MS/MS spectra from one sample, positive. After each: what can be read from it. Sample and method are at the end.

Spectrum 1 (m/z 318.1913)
97.0646 / 46 <C6H9O+>
99.0439 / 100 <C5H7O2+>
101.0596 / 15 <C5H9O2+>
113.0598 / 14 <C6H9O2+>
115.0754 / 39 <C6H11O2+>
123.0806 / 8 <C8H11O+>
137.0966 / 8 <C9H13O+>
141.0909 / 7 <C8H13O2+>
145.0495 / 7 <C6H9O4+>
157.0859 / 43 <C8H13O3+>
What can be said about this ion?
Ion C15H28NO6+, likely [M+NH4]+ of C15H24O6; structure open. (p = 0.87). Eluted at 11.2 min.
Chance of each structure for C15H24O6 [M+NH4]+: CC=COC1C(C2COC(C)(C)O2)OC2OC(C)(C)OC21 (0.11) | none of these (0.89)

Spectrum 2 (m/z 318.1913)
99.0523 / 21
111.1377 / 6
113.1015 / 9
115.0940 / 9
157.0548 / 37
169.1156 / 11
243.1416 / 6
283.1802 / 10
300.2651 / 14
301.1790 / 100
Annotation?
The ion is C15H28NO6+. This scan alone may not settle the call. Much of the strong signal is not assigned to this ion. Eluted at 11.2 min.

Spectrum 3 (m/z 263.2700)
104.9922 / 11
109.1014 / 3
123.0803 / 2
132.1384 / 100 <C7H18NO+>
217.1223 / 2
217.1593 / 2
245.1172 / 4
245.1536 / 7
245.1900 / 3
245.2265 / 5
What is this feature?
Ion formula probably C14H35N2O2+. (p = 0.74). Eluted at 11.2 min.

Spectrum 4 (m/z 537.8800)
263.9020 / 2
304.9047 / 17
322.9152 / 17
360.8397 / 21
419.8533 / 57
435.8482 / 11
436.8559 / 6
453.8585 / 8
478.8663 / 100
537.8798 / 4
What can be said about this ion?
Likely inorganic or metal-containing ion. (p = 0.80). Eluted at 11.2 min.

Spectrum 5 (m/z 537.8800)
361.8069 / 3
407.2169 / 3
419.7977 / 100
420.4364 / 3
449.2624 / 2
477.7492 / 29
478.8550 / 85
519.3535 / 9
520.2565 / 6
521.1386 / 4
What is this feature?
Likely inorganic or metal-containing ion. (p = 0.65). Eluted at 11.2 min.

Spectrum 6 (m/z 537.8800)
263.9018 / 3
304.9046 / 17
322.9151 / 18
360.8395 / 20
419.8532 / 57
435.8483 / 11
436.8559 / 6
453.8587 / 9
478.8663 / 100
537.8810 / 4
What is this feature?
Likely inorganic or metal-containing ion. (p = 0.80). Eluted at 11.3 min.

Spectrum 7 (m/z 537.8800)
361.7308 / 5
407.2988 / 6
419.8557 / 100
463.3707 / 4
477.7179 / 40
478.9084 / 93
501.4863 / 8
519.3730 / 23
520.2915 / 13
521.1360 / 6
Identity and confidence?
Likely inorganic or metal-containing ion. This scan alone may not settle the call. (p = 0.78). Eluted at 11.3 min.

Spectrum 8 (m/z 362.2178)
97.0644 / 68 <C6H9O+>
99.0439 / 100 <C5H7O2+>
101.0596 / 50 <C5H9O2+>
111.0802 / 30 <C7H11O+>
113.0601 / 43 <C6H9O2+>
115.0755 / 33 <C6H11O2+>
123.0804 / 26 <C8H11O+>
157.0865 / 19 <C8H13O3+>
319.8368 / 17
320.8374 / 19
Identity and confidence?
Ion C17H32NO7+, likely [M+NH4]+ of C17H28O7; structure open. (p = 0.77). Eluted at 11.3 min.

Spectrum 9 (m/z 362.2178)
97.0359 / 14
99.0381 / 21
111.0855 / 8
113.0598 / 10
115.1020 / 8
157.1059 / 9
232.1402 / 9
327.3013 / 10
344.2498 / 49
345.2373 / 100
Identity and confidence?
The ion is C17H32NO7+. This scan alone may not settle the call. Eluted at 11.4 min.

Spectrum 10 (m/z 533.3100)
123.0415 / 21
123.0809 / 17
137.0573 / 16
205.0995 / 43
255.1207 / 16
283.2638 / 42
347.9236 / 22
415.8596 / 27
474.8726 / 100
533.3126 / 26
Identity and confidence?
Ion formula probably C30H45O8+. This scan alone may not settle the call. Eluted at 11.4 min.

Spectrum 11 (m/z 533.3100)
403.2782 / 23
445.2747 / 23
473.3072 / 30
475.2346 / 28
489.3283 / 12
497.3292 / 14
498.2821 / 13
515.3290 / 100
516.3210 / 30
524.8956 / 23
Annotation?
Ion formula probably C28H46NaO8+. This scan alone may not settle the call. Eluted at 11.4 min.

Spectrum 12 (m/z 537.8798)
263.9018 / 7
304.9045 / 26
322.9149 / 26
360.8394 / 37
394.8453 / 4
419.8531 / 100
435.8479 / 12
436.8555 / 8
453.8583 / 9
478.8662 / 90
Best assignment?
Likely inorganic or metal-containing ion. (p = 0.80). Eluted at 11.5 min.

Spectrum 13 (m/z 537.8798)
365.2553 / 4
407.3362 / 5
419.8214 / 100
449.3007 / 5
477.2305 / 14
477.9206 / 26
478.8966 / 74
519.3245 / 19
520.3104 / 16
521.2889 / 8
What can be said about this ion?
Likely inorganic or metal-containing ion. This scan alone may not settle the call. (p = 0.78). Eluted at 11.5 min.

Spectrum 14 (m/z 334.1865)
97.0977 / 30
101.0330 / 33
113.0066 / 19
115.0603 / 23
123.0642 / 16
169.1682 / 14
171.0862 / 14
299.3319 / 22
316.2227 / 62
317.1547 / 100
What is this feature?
The ion is C15H28NO7+. This scan alone may not settle the call. Eluted at 11.5 min.

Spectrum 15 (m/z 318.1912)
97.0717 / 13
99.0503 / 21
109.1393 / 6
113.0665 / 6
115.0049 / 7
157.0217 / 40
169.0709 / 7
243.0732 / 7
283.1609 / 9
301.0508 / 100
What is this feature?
The ion is C15H28NO6+. This scan alone may not settle the call. Much of the strong signal is not assigned to this ion. Eluted at 11.5 min.

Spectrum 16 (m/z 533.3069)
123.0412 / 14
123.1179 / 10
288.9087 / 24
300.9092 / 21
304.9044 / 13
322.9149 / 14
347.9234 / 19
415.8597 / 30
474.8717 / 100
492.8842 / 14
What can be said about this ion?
Ion formula probably C28H46NaO8+. This scan alone may not settle the call. Much of the strong signal is not assigned to this ion. Eluted at 11.6 min.

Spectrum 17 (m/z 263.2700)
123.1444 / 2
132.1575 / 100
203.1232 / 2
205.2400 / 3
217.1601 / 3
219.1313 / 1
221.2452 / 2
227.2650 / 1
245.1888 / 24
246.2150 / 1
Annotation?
Ion formula probably C14H35N2O2+. This scan alone may not settle the call. Much of the strong signal is not assigned to this ion. Eluted at 11.6 min.

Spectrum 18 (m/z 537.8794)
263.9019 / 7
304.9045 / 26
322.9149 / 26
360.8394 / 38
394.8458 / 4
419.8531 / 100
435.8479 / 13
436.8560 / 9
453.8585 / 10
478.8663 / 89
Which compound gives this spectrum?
Likely inorganic or metal-containing ion. (p = 0.80). Eluted at 11.6 min.

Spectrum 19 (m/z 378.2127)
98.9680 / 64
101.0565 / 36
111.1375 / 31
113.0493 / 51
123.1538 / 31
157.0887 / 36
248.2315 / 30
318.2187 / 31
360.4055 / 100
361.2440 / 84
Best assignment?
No formula scored well. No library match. Eluted at 11.7 min.

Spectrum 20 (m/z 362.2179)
97.0646 / 70 <C6H9O+>
99.0440 / 100 <C5H7O2+>
101.0596 / 32 <C5H9O2+>
111.0804 / 27 <C7H11O+>
113.0597 / 44 <C6H9O2+>
115.0756 / 31 <C6H11O2+>
123.0808 / 16 <C8H11O+>
319.8333 / 39
320.8375 / 55
337.8401 / 17
Annotation?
Ion C17H32NO7+, likely [M+NH4]+ of C17H28O7; structure open. This scan alone may not settle the call. (p = 0.75). Eluted at 11.7 min.

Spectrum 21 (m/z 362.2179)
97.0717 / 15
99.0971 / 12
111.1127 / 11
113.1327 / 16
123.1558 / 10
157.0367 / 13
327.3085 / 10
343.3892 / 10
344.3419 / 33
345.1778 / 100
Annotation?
The ion is C17H32NO7+. This scan alone may not settle the call. Eluted at 11.7 min.

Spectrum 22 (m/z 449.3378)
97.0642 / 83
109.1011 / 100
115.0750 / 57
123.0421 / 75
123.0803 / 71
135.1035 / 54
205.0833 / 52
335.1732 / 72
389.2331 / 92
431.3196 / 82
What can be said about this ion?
Ion formula probably C26H45N2O4+. This scan alone may not settle the call. Eluted at 11.7 min.

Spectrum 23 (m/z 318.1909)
97.0646 / 39 <C6H9O+>
99.0439 / 100 <C5H7O2+>
101.0598 / 10 <C5H9O2+>
109.0647 / 6 <C7H9O+>
113.0599 / 11 <C6H9O2+>
115.0753 / 29 <C6H11O2+>
123.0805 / 9 <C8H11O+>
141.0910 / 9 <C8H13O2+>
157.0861 / 34 <C8H13O3+>
276.8178 / 8
Identity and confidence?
Ion C15H28NO6+, likely [M+NH4]+ of C15H24O6; structure open. (p = 0.87). Eluted at 11.7 min.
Chance of each structure for C15H24O6 [M+NH4]+: CC=COC1C(C2COC(C)(C)O2)OC2OC(C)(C)OC21 (0.11) | none of these (0.89)

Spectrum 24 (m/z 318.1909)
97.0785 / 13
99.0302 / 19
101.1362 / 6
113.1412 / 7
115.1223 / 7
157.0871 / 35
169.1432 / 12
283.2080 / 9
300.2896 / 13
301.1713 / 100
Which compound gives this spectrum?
Ion formula probably C15H28NO6+. This scan alone may not settle the call. Much of the strong signal is not assigned to this ion. Eluted at 11.7 min.

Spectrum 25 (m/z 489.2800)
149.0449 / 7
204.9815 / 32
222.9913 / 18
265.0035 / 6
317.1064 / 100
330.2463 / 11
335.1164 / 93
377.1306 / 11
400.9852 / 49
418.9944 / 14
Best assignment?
No formula scored well. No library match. Eluted at 11.7 min.

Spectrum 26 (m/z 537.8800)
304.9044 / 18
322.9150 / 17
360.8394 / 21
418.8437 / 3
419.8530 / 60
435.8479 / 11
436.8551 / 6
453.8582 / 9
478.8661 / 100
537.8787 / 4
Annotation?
Likely inorganic or metal-containing ion. (p = 0.80). Eluted at 11.8 min.

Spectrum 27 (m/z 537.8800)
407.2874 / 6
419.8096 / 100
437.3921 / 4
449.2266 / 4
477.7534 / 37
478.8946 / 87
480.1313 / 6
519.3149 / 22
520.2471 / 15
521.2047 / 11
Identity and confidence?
Likely inorganic or metal-containing ion. This scan alone may not settle the call. (p = 0.78). Eluted at 11.8 min.

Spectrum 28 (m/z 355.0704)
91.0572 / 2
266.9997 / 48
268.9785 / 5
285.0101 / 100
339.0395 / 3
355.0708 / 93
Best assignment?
Likely siloxane background ion. (p = 0.95). Eluted at 11.8 min.

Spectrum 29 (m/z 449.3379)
97.0649 / 62 <C6H9O+>
109.0650 / 62 <C7H9O+>
109.1012 / 74 <C8H13+>
123.0411 / 90 <C2H7N2O4+>
123.0804 / 100 <C8H11O+>
147.0986 / 58
154.1230 / 75 <C9H16NO+>
169.0867 / 63 <C9H13O3+>
353.2606 / 59
431.3051 / 78 <C26H41NO4+•>
Best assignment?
Ion formula probably C26H45N2O4+. This scan alone may not settle the call. (p = 0.79). Eluted at 11.9 min.

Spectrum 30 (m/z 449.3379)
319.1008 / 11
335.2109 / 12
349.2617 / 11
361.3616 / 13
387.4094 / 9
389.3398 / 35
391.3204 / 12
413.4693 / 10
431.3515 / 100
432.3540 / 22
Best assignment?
Ion formula probably C26H45N2O4+. This scan alone may not settle the call. Eluted at 11.9 min.

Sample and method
Organism or sample type: Homo sapiens
MS platform: LTQ Velos ETD
Clinical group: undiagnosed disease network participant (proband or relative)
Material: blood plasma
Method: LC-MS/MS lipidomics, positive mode
Data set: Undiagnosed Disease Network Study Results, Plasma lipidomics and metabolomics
